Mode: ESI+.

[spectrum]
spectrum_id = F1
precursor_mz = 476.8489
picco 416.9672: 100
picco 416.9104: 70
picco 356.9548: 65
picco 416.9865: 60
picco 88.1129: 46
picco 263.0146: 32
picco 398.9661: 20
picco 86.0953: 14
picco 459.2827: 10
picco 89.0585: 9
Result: Likely inorganic or metal-containing ion. Estimated probability 0.65. RT = 15.6 min

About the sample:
Sample metadata: run type: pooled QC
Project: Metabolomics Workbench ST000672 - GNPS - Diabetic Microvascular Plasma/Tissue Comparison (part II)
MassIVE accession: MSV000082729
